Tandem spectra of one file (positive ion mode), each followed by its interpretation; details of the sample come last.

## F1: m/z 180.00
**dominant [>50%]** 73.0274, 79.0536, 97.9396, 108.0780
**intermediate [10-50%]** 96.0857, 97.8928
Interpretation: Likely inorganic or metal-containing ion. This scan alone may not settle the call. Confidence 0.78. RT = 16.6 min

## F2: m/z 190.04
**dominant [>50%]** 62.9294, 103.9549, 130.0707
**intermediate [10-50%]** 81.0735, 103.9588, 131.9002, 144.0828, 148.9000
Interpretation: Likely inorganic or metal-containing ion. This scan alone may not settle the call. Confidence 0.78. RT = 17.4 min

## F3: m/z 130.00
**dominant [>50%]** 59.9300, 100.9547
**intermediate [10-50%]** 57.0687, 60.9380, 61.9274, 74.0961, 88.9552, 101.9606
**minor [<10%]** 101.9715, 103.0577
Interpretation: Likely inorganic or metal-containing ion. Confidence 0.80. RT = 16.8 min

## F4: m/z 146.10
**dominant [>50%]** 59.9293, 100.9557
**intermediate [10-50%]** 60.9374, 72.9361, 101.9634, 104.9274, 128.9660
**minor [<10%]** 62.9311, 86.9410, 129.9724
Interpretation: Likely inorganic or metal-containing ion. Confidence 0.80. RT = 17.3 min

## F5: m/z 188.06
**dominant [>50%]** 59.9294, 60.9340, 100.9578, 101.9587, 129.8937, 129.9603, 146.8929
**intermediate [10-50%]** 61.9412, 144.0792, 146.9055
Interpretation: Likely inorganic or metal-containing ion. This scan alone may not settle the call. Confidence 0.78. RT = 16.5 min

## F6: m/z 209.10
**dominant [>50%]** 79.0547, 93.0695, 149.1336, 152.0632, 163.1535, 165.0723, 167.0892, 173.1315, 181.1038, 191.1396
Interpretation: Likely inorganic or metal-containing ion. This scan alone may not settle the call. Confidence 0.78. The spectrum may be mixed. RT = 17.5 min

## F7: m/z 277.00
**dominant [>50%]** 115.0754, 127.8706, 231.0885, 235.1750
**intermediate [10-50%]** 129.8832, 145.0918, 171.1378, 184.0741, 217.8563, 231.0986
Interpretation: No formula scored well. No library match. RT = 17.1 min

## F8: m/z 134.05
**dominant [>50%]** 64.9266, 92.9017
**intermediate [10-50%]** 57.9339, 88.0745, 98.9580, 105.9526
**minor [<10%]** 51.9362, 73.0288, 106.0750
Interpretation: Likely inorganic or metal-containing ion. Confidence 0.80. RT = 17.1 min

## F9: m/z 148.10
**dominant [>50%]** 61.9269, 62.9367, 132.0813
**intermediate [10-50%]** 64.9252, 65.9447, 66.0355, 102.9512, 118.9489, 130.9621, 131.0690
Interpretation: Likely inorganic or metal-containing ion. This scan alone may not settle the call. Confidence 0.78. RT = 16.4 min

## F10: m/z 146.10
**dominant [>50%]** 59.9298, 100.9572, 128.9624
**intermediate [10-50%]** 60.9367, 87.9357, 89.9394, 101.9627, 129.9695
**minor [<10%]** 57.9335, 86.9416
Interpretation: Likely inorganic or metal-containing ion. Confidence 0.80. RT = 16.7 min

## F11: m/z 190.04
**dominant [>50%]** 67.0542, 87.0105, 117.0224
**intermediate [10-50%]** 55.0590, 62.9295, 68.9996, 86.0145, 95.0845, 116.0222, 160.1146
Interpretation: Likely inorganic or metal-containing ion. This scan alone may not settle the call. Confidence 0.78. RT = 16.9 min

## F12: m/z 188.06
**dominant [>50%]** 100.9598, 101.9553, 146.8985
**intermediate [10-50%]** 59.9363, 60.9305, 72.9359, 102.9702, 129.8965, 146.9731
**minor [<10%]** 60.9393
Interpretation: Likely inorganic or metal-containing ion. This scan alone may not settle the call. Confidence 0.78. RT = 16.9 min

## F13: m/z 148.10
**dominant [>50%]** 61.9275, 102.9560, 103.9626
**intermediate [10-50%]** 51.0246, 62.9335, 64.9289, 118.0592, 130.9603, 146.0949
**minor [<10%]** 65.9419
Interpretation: Likely inorganic or metal-containing ion. Confidence 0.80. RT = 17.3 min

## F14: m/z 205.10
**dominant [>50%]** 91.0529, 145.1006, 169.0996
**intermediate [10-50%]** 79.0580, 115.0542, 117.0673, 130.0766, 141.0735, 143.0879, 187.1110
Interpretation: No formula scored well. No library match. RT = 17.4 min

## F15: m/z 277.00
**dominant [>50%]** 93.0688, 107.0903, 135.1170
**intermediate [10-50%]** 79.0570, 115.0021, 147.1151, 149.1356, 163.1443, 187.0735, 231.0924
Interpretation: Likely inorganic or metal-containing ion. This scan alone may not settle the call. Confidence 0.78. RT = 16.6 min

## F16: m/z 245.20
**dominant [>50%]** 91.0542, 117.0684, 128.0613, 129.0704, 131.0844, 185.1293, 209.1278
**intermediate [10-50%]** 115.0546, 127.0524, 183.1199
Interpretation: Likely inorganic or metal-containing ion. This scan alone may not settle the call. Confidence 0.78. RT = 17.5 min

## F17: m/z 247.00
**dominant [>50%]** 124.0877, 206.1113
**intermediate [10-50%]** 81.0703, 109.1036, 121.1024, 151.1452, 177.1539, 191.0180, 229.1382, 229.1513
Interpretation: Likely inorganic or metal-containing ion. This scan alone may not settle the call. Confidence 0.78. RT = 16.9 min

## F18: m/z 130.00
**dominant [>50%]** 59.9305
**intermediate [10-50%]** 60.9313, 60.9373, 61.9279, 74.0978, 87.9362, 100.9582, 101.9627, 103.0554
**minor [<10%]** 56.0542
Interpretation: Likely inorganic or metal-containing ion. Confidence 0.80. RT = 17.3 min

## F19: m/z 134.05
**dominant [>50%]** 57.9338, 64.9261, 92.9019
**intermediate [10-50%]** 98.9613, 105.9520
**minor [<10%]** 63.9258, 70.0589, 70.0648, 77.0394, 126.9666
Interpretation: Likely inorganic or metal-containing ion. Confidence 0.80. RT = 16.6 min

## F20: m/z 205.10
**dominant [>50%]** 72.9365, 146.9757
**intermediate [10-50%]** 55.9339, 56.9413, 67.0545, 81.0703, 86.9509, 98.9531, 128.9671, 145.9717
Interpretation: No formula scored well. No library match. RT = 16.9 min

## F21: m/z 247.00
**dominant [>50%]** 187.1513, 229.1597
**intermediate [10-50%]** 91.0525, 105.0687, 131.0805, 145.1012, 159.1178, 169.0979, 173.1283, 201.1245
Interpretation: Likely inorganic or metal-containing ion. This scan alone may not settle the call. Confidence 0.78. RT = 17.5 min

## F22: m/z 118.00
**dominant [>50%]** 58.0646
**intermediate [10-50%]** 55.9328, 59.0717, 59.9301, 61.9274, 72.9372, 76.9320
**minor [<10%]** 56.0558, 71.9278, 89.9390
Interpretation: Likely inorganic or metal-containing ion. This scan alone may not settle the call. Confidence 0.78. RT = 17.1 min

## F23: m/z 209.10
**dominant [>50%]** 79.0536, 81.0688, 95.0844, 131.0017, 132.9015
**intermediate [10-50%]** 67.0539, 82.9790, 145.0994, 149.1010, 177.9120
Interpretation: Likely inorganic or metal-containing ion. This scan alone may not settle the call. Confidence 0.78. RT = 16.6 min

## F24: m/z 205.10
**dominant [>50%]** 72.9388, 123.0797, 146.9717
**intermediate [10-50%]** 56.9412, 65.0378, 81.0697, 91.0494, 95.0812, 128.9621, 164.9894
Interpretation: No formula scored well. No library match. The spectrum may be mixed. RT = 16.5 min

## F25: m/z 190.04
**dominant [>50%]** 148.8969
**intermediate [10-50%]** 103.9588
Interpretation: Likely inorganic or metal-containing ion. This scan alone may not settle the call. Confidence 0.78. RT = 17.1 min

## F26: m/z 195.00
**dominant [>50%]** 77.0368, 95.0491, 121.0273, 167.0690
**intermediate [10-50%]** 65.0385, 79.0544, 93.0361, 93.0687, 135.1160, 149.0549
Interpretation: No formula scored well. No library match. RT = 16.6 min

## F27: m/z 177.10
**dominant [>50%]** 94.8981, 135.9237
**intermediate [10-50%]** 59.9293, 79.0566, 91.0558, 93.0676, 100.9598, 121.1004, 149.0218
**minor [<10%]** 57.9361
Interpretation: No formula scored well. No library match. RT = 17.4 min

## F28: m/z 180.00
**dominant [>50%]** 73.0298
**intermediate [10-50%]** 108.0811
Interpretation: Likely inorganic or metal-containing ion. This scan alone may not settle the call. Confidence 0.78. RT = 16.5 min

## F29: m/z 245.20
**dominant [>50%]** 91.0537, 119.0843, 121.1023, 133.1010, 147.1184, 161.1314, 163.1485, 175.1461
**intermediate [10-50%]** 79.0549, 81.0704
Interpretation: Likely inorganic or metal-containing ion. This scan alone may not settle the call. Confidence 0.78. The spectrum may be mixed. RT = 16.9 min

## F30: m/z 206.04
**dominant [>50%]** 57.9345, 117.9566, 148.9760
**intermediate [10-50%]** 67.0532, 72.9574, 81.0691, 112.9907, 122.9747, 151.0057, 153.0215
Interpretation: No formula scored well. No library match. RT = 16.9 min

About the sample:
Organism or sample type: Mus musculus
Mass spectrometer: ABI Sciex 5600 TripleTOF
Treatment: PCB126
Genotype: wild type
Material: serum
Run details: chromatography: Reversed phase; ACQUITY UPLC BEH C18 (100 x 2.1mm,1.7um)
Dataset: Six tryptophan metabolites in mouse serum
